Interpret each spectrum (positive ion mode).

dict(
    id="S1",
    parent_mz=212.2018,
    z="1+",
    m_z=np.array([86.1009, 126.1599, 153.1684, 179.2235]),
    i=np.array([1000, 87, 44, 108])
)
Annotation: Tentative composition C13H26NO+. Much of the strong signal is not assigned to this ion. tR 1707 s.

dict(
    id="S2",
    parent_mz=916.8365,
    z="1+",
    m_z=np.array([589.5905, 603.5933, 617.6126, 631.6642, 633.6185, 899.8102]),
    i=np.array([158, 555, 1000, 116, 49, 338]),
    assignment=["", "", "", "", "", "C58H107O6+ (NH3 lost)"]
)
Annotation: Tentative composition C58H110NO6+. tR 1706 s.

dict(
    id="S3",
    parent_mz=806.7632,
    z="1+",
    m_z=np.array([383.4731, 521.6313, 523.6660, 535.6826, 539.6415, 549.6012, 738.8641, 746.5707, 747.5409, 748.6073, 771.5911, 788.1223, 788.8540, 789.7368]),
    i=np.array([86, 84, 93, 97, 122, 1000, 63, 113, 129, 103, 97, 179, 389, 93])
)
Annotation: Tentative composition C51H100NO5+. tR 1707 s.

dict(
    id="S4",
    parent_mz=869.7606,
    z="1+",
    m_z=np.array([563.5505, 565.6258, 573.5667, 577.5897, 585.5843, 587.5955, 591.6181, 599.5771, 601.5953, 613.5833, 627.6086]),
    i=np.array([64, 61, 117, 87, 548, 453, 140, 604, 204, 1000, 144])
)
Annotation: Tentative composition C56H101O6+. This scan alone may not settle the call. tR 1711 s.

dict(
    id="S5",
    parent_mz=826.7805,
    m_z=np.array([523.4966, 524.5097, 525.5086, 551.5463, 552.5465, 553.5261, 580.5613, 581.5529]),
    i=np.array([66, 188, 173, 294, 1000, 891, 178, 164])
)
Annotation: Tentative composition C51H102NO6+. The selected precursor is its M+2 isotope peak. tR 1698 s.

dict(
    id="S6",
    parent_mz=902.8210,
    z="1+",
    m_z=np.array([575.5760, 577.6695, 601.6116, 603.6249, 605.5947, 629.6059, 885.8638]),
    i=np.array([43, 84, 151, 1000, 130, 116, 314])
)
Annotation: Tentative composition C57H108NO6+. tR 1700 s.

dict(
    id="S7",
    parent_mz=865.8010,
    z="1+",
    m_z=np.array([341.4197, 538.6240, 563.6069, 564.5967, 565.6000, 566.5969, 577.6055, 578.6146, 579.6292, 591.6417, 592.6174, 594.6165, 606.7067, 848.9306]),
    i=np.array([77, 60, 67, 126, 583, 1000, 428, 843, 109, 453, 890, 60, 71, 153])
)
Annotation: Tentative composition C53H105N2O6+. This scan alone may not settle the call. tR 1701 s.

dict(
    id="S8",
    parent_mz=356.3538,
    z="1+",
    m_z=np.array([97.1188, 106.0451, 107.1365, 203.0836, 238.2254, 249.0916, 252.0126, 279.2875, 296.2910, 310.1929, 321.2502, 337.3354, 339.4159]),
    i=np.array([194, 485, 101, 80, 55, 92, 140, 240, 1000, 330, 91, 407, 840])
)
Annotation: The ion is C22H46NO2+. tR 1703 s.

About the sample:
Sample origin: Homo sapiens
Acquired on: LTQ Orbitrap Velos
Preparation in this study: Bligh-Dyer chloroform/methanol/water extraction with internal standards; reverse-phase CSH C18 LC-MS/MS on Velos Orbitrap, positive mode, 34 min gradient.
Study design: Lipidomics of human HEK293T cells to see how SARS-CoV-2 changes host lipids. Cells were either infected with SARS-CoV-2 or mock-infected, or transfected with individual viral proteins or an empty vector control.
Time: 48 h
Strain: HEK293T
Material: cells
Treatment: viral protein N plasmid
Title: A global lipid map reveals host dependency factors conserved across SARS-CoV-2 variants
